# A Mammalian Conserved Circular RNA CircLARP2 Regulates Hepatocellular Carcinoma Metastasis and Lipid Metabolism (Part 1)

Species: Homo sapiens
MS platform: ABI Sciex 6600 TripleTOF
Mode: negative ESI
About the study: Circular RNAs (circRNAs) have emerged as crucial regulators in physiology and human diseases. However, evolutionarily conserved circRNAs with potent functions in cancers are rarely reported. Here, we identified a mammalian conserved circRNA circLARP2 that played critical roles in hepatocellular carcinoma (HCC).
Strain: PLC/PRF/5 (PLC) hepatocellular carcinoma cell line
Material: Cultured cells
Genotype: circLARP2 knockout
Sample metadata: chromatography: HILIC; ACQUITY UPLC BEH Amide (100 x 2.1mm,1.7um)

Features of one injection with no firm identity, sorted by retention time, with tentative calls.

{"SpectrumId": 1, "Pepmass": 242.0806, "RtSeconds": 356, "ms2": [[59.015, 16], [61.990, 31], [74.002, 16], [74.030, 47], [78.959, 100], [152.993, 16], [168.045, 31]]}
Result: Small ions: 59.015 C2H3O2-.

{"SpectrumId": 2, "Pepmass": 336.0906, "RtSeconds": 356, "ms2": [[74.021, 7], [75.006, 14], [78.963, 14], [99.010, 7, "C4H3O3-"], [129.015, 7], [141.017, 7], [168.043, 14], [177.042, 36, "C6H9O6- (C6H9NO4 lost)"], [187.005, 7], [195.051, 100, "C6H11O7- (C6H7NO3 lost)"], [217.123, 22]]}
Result: Best ion formula, uncertain: C12H18NO10-. This ion alone may not settle the call.

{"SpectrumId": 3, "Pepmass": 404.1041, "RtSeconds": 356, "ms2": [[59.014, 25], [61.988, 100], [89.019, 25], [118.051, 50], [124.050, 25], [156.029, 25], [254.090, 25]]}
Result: Small ions: 118.051 C4H8NO3-, 59.014 C2H3O2-.
